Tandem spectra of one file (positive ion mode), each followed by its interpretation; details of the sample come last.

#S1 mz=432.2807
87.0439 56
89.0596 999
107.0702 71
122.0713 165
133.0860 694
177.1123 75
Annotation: [M+NH4]+ of C18H38O10, probably Nonaethylene glycol, OCCOCCOCCOCCOCCOCCOCCOCCOCCO. Likely class: Organooxygen compounds. Estimated probability 0.85. It comes off at 257 s.
Possible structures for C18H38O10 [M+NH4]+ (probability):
- Nonaethylene glycol, OCCOCCOCCOCCOCCOCCOCCOCCOCCO: 85%
- other: 15%

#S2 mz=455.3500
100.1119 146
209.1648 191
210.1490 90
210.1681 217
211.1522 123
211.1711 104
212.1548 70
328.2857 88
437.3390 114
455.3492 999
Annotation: Precursor loses H2O to 437.3390. Tentative composition C24H45N4O4+. What was isolated is the M+2 isotope of that ion. It comes off at 433 s.

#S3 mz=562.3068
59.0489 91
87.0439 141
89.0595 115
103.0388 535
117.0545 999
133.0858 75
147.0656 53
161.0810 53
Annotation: [M+NH4]+ of C23H44O14; best candidate, uncertain: COC(=O)COCCOCCOCCOCCOCCOCCOCCOCCOCCOCC(=O)O. Likely class: Carboxylic acids and derivatives. Estimated probability 0.63. It comes off at 475 s.
Possible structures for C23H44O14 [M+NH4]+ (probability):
- COC(=O)COCCOCCOCCOCCOCCOCCOCCOCCOCCOCC(=O)O: 63%
- other: 37%

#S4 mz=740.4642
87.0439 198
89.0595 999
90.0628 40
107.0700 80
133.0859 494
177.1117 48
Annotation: [M+NH4]+ of C32H66O17, probably HO-PEG16-OH, OCCOCCOCCOCCOCCOCCOCCOCCOCCOCCOCCOCCOCCOCCOCCOCCO. Likely class: Organooxygen compounds. Estimated probability 0.84. It comes off at 465 s.
Possible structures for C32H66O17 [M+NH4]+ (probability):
- HO-PEG16-OH, OCCOCCOCCOCCOCCOCCOCCOCCOCCOCCOCCOCCOCCOCCOCCOCCO: 84%
- other: 16%

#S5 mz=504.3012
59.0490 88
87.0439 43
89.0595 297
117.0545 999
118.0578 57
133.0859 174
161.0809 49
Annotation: [M+NH4]+ of C21H42O12, probably COC(=O)COCCOCCOCCOCCOCCOCCOCCOCCOCCO. Likely class: Carboxylic acids and derivatives. Estimated probability 0.79. It comes off at 441 s.
Possible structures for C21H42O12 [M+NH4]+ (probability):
- COC(=O)COCCOCCOCCOCCOCCOCCOCCOCCOCCO: 79%
- other: 21%

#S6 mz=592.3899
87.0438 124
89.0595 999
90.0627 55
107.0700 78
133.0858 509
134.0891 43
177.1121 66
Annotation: Likely formula C26H54O13 ([M+NH4]+, ion C26H58NO13+). Likely class: Organooxygen compounds. Estimated probability 0.76. It comes off at 401 s.
Possible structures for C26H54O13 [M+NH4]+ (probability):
- CCOCCOCCOCCOCCOCCOCCOCCOCCOCCOCCOCCOCCO: 43%
- OCCOCCOCCOCCOCCOCCCCOCCOCCOCCOCCOCCOCCO: 5%
- other: 52%

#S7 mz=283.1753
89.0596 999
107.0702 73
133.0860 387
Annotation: [M+H]+ of C12H26O7, probably Hexaethylene glycol, OCCOCCOCCOCCOCCOCCO. Likely class: Organooxygen compounds. Estimated probability 0.75. It comes off at 225 s.
Possible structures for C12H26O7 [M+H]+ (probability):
- Hexaethylene glycol, OCCOCCOCCOCCOCCOCCO: 75%
- other: 25%

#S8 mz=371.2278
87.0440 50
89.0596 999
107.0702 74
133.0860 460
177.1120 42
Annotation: [M+H]+ of C16H34O9, probably Octaethylene glycol, OCCOCCOCCOCCOCCOCCOCCOCCO. Likely class: Organooxygen compounds. Estimated probability 0.78. It comes off at 180 s.
Possible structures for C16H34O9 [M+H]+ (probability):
- Octaethylene glycol, OCCOCCOCCOCCOCCOCCOCCOCCO: 78%
- other: 22%

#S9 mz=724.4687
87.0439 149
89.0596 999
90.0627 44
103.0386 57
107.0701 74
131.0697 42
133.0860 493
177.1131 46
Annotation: Tentative composition C32H70NO16+. Estimated probability 0.59. It comes off at 458 s.
Possible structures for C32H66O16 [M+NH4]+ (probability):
- OCCOCCOCCOCCOCCOCCOCCOCCCCOCCOCCOCCOCCOCCOCCOCCO (in silico): 11%
- CCOCCOCCOCCOCCOCCOCCOCCOCCOCCOCCOCCOCCOCCOCCOCCO: 4%
- other: 85%

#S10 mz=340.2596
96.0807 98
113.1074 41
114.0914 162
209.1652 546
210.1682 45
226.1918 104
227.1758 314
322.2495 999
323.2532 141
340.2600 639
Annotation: Precursor loses H2O to 322.2495. [M+H]+ of C18H33N3O3, probably O=C1CCCCCNC(=O)CCCCCNC(=O)CCCCCN1. Likely class: Lactams. Estimated probability 0.75. It comes off at 257 s.
Possible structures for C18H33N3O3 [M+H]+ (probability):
- O=C1CCCCCNC(=O)CCCCCNC(=O)CCCCCN1: 75%
- other: 25%

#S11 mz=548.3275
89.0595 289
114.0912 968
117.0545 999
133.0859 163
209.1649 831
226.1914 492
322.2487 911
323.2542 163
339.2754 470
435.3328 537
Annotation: The ion is C23H50NO13+. It comes off at 463 s.

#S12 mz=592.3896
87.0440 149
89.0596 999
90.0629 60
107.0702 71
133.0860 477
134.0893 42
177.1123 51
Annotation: Likely formula C26H54O13 ([M+NH4]+, ion C26H58NO13+). Likely class: Organooxygen compounds. Estimated probability 0.76. It comes off at 373 s.
Possible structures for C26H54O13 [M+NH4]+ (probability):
- CCOCCOCCOCCOCCOCCOCCOCCOCCOCCOCCOCCOCCO: 43%
- OCCOCCOCCOCCOCCOCCCCOCCOCCOCCOCCOCCOCCO: 5%
- other: 52%

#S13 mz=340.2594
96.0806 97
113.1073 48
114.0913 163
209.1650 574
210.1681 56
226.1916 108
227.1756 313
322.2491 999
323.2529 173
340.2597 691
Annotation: Precursor loses H2O to 322.2491. [M+H]+ of C18H33N3O3, probably O=C1CCCCCNC(=O)CCCCCNC(=O)CCCCCN1. Likely class: Lactams. Estimated probability 0.75. It comes off at 299 s.
Possible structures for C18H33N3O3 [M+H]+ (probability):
- O=C1CCCCCNC(=O)CCCCCNC(=O)CCCCCN1: 75%
- other: 25%

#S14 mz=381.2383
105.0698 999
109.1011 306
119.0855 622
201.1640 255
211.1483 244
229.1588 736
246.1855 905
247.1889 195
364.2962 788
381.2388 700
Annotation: Low-mass fragments fit 119.0855 C9H11+, 109.1011 C8H13+, 105.0698 C8H9+. No formula scored well. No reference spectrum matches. It comes off at 487 s.

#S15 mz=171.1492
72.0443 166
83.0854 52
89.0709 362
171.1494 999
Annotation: Likely formula C9H18N2O ([M+H]+, ion C9H19N2O+). Estimated probability 0.90. It comes off at 478 s.
Possible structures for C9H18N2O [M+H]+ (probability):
- 3-Cyclohexyl-1,1-dimethylurea, CN(C)C(=O)NC1CCCCC1: 28%
- other: 72%

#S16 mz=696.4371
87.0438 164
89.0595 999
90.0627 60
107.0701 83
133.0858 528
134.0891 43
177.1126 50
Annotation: [M+NH4]+ of C30H62O16, probably HO-PEG15-OH, OCCOCCOCCOCCOCCOCCOCCOCCOCCOCCOCCOCCOCCOCCOCCO. Likely class: Organooxygen compounds. Estimated probability 0.89. It comes off at 423 s.
Possible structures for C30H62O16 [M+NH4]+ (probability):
- HO-PEG15-OH, OCCOCCOCCOCCOCCOCCOCCOCCOCCOCCOCCOCCOCCOCCOCCO: 89%
- other: 11%

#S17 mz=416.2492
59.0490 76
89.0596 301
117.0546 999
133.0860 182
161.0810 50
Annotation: [M+NH4]+ of C17H34O10, probably COC(=O)COCCOCCOCCOCCOCCOCCOCCO. Likely class: Carboxylic acids and derivatives. Estimated probability 0.70. It comes off at 387 s.
Possible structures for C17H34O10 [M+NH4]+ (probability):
- COC(=O)COCCOCCOCCOCCOCCOCCOCCO: 70%
- O=C(O)CCOCCOCCOCCOCCOCCOCCOCCO: 4%
- other: 26%

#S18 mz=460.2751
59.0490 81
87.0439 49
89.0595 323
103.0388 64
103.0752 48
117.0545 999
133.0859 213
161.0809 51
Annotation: [M+NH4]+ of C19H38O11, probably COC(=O)COCCOCCOCCOCCOCCOCCOCCOCCO. Likely class: Carboxylic acids and derivatives. Estimated probability 0.73. It comes off at 417 s.
Possible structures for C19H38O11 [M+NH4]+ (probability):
- COC(=O)COCCOCCOCCOCCOCCOCCOCCOCCO: 73%
- O=C(O)CCOCCOCCOCCOCCOCCOCCOCCOCCO: 5%
- other: 22%

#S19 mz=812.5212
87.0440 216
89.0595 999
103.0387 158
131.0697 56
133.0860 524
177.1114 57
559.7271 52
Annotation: Likely formula C36H74O18 ([M+NH4]+, ion C36H78NO18+). Likely class: Organooxygen compounds. A better scan would help confirm this. Estimated probability 0.85. It comes off at 494 s.
Possible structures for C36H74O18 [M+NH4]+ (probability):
- CCC(COCCOCCOCCOCCOCCO)(COCCOCCOCCOCCOCCO)COCCOCCOCCOCCOCCO: 29%
- CCC(COCCOCCOCCOCCO)(COCCOCCOCCOCCO)COCCOCCOCCOCCOCCOCCOCCO (in silico): 4%
- CCC(CO)(COCCOCCOCCOCCOCCOCCOCCO)COCCOCCOCCOCCOCCOCCOCCOCCO (in silico): 3%
- other: 64%

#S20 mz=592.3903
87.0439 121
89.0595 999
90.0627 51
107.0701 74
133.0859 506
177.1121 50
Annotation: Likely formula C26H54O13 ([M+NH4]+, ion C26H58NO13+). Likely class: Organooxygen compounds. Estimated probability 0.76. It comes off at 350 s.
Possible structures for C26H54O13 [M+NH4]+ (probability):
- CCOCCOCCOCCOCCOCCOCCOCCOCCOCCOCCOCCOCCO: 43%
- OCCOCCOCCOCCOCCOCCCCOCCOCCOCCOCCOCCOCCO: 5%
- other: 52%

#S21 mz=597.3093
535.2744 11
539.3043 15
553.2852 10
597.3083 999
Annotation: The ion is C25H50NaO14+. Another ion of the same compound would help confirm this. It comes off at 485 s.

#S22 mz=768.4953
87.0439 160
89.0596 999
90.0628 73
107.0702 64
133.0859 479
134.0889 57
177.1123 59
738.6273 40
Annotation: Likely formula C34H70O17 ([M+NH4]+, ion C34H74NO17+). Likely class: Organooxygen compounds. A better scan would help confirm this. Estimated probability 0.86. It comes off at 481 s.

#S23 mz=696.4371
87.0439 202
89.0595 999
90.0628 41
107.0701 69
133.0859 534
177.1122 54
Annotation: [M+NH4]+ of C30H62O16, probably HO-PEG15-OH, OCCOCCOCCOCCOCCOCCOCCOCCOCCOCCOCCOCCOCCOCCOCCO. Likely class: Organooxygen compounds. Estimated probability 0.89. It comes off at 454 s.
Possible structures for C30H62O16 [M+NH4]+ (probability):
- HO-PEG15-OH, OCCOCCOCCOCCOCCOCCOCCOCCOCCOCCOCCOCCOCCOCCOCCO: 89%
- other: 11%

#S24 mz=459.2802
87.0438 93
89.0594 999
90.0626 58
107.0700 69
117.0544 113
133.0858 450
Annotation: [M+H]+ of C20H42O11, probably decaethylene glycol, OCCOCCOCCOCCOCCOCCOCCOCCOCCOCCO. Likely class: Organooxygen compounds. Estimated probability 0.78. It comes off at 353 s.
Possible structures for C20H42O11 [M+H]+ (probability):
- decaethylene glycol, OCCOCCOCCOCCOCCOCCOCCOCCOCCOCCO: 78%
- other: 22%

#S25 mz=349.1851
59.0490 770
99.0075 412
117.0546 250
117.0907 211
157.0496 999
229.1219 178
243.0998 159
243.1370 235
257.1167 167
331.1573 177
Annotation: Likely formula C16H28O8 ([M+H]+, ion C16H29O8+). Estimated probability 0.89. It comes off at 495 s.

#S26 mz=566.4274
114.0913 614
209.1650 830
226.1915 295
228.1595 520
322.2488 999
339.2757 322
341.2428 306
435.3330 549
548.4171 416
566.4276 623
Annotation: Precursor loses H2O to 548.4171. Tentative composition C30H56N5O5+. Estimated probability 0.64. It comes off at 458 s.
Possible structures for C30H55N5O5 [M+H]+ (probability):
- O=C1CCCCCNC(=O)CCCCCNC(=O)CCCCCNC(=O)CCCCCNC(=O)CCCCCN1: 11%
- N#CCCCCCNC(=O)CCCCCNC(=O)CCCCCNC(=O)CCCCCNC(=O)CCCCCO (in silico): 7%
- other: 82%

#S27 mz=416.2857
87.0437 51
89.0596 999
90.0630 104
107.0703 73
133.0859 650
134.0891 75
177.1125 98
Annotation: Likely formula C18H38O9 ([M+NH4]+, ion C18H42NO9+). Likely class: Organooxygen compounds. Estimated probability 0.81. It comes off at 250 s.
Possible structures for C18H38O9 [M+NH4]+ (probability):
- 3,6,9,12,15,18,21,24-octaoxahexacosan-1-ol, CCOCCOCCOCCOCCOCCOCCOCCOCCO: 41%
- other: 59%

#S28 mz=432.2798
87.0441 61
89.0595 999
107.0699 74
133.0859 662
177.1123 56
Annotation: [M+NH4]+ of C18H38O10, probably Nonaethylene glycol, OCCOCCOCCOCCOCCOCCOCCOCCOCCO. Likely class: Organooxygen compounds. Estimated probability 0.84. It comes off at 284 s.
Possible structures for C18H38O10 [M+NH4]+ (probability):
- Nonaethylene glycol, OCCOCCOCCOCCOCCOCCOCCOCCOCCO: 84%
- other: 16%

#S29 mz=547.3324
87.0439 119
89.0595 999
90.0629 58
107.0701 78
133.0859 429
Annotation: [M+H]+ of C24H50O13, probably dodecaethylene glycol, OCCOCCOCCOCCOCCOCCOCCOCCOCCOCCOCCOCCO. Likely class: Organooxygen compounds. Estimated probability 0.84. It comes off at 412 s.
Possible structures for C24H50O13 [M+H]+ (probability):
- dodecaethylene glycol, OCCOCCOCCOCCOCCOCCOCCOCCOCCOCCOCCOCCO: 84%
- other: 16%

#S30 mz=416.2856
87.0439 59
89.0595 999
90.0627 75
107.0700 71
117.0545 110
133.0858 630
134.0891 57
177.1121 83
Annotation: Likely formula C18H38O9 ([M+NH4]+, ion C18H42NO9+). Likely class: Organooxygen compounds. Estimated probability 0.81. It comes off at 297 s.
Possible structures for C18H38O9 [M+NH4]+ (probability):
- 3,6,9,12,15,18,21,24-octaoxahexacosan-1-ol, CCOCCOCCOCCOCCOCCOCCOCCOCCO: 41%
- other: 59%

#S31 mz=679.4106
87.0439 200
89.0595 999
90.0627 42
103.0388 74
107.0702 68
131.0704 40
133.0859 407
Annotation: [M+H]+ of C30H62O16, probably HO-PEG15-OH, OCCOCCOCCOCCOCCOCCOCCOCCOCCOCCOCCOCCOCCOCCOCCO. Likely class: Organooxygen compounds. Estimated probability 0.86. It comes off at 461 s.
Possible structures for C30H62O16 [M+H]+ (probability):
- HO-PEG15-OH, OCCOCCOCCOCCOCCOCCOCCOCCOCCOCCOCCOCCOCCOCCOCCO: 86%
- other: 14%

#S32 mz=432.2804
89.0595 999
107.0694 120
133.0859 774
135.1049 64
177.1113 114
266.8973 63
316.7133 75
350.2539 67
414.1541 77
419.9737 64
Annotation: [M+NH4]+ of C18H38O10, probably Nonaethylene glycol, OCCOCCOCCOCCOCCOCCOCCOCCOCCO. Likely class: Organooxygen compounds. Estimated probability 0.83. It comes off at 320 s.
Possible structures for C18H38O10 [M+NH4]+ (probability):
- Nonaethylene glycol, OCCOCCOCCOCCOCCOCCOCCOCCOCCO: 83%
- other: 17%

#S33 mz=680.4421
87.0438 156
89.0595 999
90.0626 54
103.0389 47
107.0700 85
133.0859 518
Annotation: Likely formula C30H62O15 ([M+NH4]+, ion C30H66NO15+). Likely class: Organooxygen compounds. Estimated probability 0.87. It comes off at 425 s.
Possible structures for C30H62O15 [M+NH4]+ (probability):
- CCOCCOCCOCCOCCOCCOCCOCCOCCOCCOCCOCCOCCOCCOCCO: 43%
- OCCOCCOCCOCCOCCOCCOCCCCOCCOCCOCCOCCOCCOCCOCCO: 17%
- other: 40%

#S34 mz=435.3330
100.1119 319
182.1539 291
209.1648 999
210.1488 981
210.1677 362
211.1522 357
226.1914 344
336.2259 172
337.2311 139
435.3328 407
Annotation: Likely formula C24H42N4O3 ([M+H]+, ion C24H43N4O3+). Estimated probability 0.75. It comes off at 432 s.

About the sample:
Source given for the study: environmental samples
MS platform: Q Exactive
Preparation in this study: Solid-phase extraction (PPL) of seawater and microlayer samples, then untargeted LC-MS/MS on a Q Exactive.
This injection: setting: seaspray mesocosm; extract: solid-phase extraction (PPL); material: dissolved organic matter
Project: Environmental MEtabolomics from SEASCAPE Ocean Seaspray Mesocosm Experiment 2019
